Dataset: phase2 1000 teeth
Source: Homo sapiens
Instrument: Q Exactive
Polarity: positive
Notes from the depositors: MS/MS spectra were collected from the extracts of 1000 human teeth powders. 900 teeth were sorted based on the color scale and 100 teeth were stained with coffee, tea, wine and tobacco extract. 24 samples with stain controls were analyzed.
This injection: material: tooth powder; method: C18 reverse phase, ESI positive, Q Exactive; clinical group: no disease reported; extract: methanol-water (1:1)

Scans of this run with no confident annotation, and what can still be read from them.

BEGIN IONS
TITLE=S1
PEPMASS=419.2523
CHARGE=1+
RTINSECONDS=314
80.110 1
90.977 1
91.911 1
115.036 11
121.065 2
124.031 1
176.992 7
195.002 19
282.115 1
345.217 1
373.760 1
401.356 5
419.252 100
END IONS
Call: Best ion formula, uncertain: C23H35N2O5+. This ion alone may not settle the call.

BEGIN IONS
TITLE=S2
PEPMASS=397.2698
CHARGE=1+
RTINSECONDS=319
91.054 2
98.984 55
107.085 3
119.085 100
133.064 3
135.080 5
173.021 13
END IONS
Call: Ion C19H42O6P+, likely [M+H]+ of C19H41O6P; structure open.
Chance of each structure for C19H41O6P [M+H]+: 0.24 2,3-dihydroxypropyl hexadecyl hydrogen phosphate, CCCCCCCCCCCCCCCCOP(=O)(O)OCC(O)CO | 0.07 2,3-dihydroxypropyl bis(2-ethylhexyl) phosphate, CCCCC(CC)COP(=O)(OCC(O)CO)OCC(CC)CCCC | 0.69 not listed

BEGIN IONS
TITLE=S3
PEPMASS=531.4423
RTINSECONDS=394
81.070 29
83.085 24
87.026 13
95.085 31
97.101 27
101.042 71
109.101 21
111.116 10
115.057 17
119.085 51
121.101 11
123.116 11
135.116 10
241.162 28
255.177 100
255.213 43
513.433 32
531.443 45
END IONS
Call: Mass differences fit H2O to 513.433. Ion C31H63O4S+, likely [M+H]+ of C31H62O4S; structure open.
